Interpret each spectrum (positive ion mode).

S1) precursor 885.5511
885.5500:127[C55H73N4O6+ (precursor)] 857.5533:62 607.2537:999[C35H35N4O6+] 606.2458:262[C35H34N4O6+•] 579.2591:121[C34H35N4O5+] 575.2253:18 547.2329:973[C33H31N4O4+] 546.2213:14 519.2388:21 69.0699:12
-> Tentatively Pheophytin-b, C=Cc1c(C)c2cc3nc(c4c5[nH]c(cc6nc(cc1[nH]2)C(C=O)=C6CC)c(C)c5C(=O)C4C(=O)OC)C(CCC(=O)OCC=C(C)CCCC(C)CCCC(C)CCCC(C)C)C3C or a related isomer (C55H72N4O6, [M+H]+). Confidence 0.67. RT 7.6 min.
Possible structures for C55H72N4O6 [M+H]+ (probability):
67% Pheophytin-b, C=Cc1c(C)c2cc3nc(c4c5[nH]c(cc6nc(cc1[nH]2)C(C=O)=C6CC)c(C)c5C(=O)C4C(=O)OC)C(CCC(=O)OCC=C(C)CCCC(C)CCCC(C)CCCC(C)C)C3C
33% none of these

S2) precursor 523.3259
313.1643:105[C16H25O6+] 295.1530:91[C16H23O5+] 211.1688:405[C13H23O2+] 193.1583:580[C13H21O+] 175.1478:372[C13H19+] 169.1220:176[C10H17O2+] 151.1474:58[C11H19+] 151.1115:999[C10H15O+] 137.0958:60[C9H13O+] 135.1166:597[C10H15+] 133.1010:100[C10H13+] 123.1168:218[C9H15+] 121.1011:56[C9H13+] 119.0855:235[C9H11+] 109.1012:354[C8H13+] 95.0858:91[C7H11+] 81.0703:435[C6H9+] 67.0548:198[C5H7+]
-> Best ion formula, uncertain: C29H47O8+. Confidence 0.63. RT 7.7 min.

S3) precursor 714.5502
696.5457:23 534.4877:102[C34H64NO3+ (loss of C6H12O6)] 518.4915:42[C34H64NO2+ (loss of C6H12O7)] 516.4767:179[C34H62NO2+ (loss of C6H14O7)] 504.4752:44 280.2632:88[C18H34NO+] 272.2581:55[C16H34NO2+] 262.2523:999[C18H32N+] 250.2523:66[C17H32N+] 245.2255:46[C18H29+] 233.2260:42[C17H29+] 149.1323:17 135.1168:25 121.1011:29 119.0855:23 107.0855:19 94.0655:23 81.0704:21
-> Tentatively the lipid HexCer 34:2;O3 (C40H75NO9, [M+H]+). Confidence 0.51. RT 7.7 min.

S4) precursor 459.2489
415.2578:27 309.1794:11 283.2009:104[C15H27N2O3+ (loss of C10H8O3)] 265.1904:65[C15H25N2O2+ (loss of C10H10O4)] 239.2111:302[C14H27N2O+] 222.1846:72[C14H24NO+] 221.2011:26 177.0542:999[C10H9O3+] 145.0281:65[C9H5O2+]
-> Ion C25H35N2O6+, likely [M+H]+ of C25H34N2O6; structure open. Confidence 0.78. RT 6.6 min.

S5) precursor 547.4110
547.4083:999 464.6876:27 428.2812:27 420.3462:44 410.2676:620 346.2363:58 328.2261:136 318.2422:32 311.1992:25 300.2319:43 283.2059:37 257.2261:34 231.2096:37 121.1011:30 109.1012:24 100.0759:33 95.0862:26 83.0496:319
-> Small ions: 100.0759 C5H10NO+, 83.0496 C5H7O+. No confident formula. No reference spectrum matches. RT 6.6 min.

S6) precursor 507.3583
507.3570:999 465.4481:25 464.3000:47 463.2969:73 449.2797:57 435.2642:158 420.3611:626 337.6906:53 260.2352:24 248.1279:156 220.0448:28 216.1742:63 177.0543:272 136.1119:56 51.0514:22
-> Small ions: 136.1119 C9H14N+. Candidate ion formulas, none certain: C32H47N2O3+, score 0.18. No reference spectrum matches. RT 7.0 min.

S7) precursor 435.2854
435.2824:92[C27H40NaO3+ (precursor)] 361.2116:40 347.0176:21 337.7206:28 337.6836:49 291.1324:30 285.2166:23 259.2372:367 248.1275:32 243.7999:21 242.2108:54 211.1437:28 185.1649:104 177.0543:999[C10H9O3+] 145.0281:65[C9H5O2+] 83.0179:17 73.0662:16 72.0814:16
-> Best ion formula, uncertain: C27H40NaO3+. Another ion of the same compound would help confirm this. Confidence 0.74. RT 7.0 min.

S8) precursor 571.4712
571.4703:999[C37H63O4+ (precursor)] 149.1321:81[C11H17+] 135.1167:154[C10H15+] 121.1011:223[C9H13+] 111.1169:152[C8H15+] 109.1014:124[C8H13+] 107.0856:161[C8H11+] 97.1014:334[C7H13+] 95.0858:248[C7H11+] 93.0701:220[C7H9+] 83.0860:377[C6H11+] 81.0703:217[C6H9+] 79.0547:137[C6H7+] 71.0861:102[C5H11+] 69.0704:307[C5H9+] 67.0548:141[C5H7+] 57.0706:119[C4H9+] 55.0550:140[C4H7+]
-> Best ion formula, uncertain: C37H63O4+. RT 7.7 min.

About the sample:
Source: Sarcococca ruscifolia
Acquired on: Orbitrap Fusion
Material: stem
Setting: botanical garden, adult live plants
Dataset: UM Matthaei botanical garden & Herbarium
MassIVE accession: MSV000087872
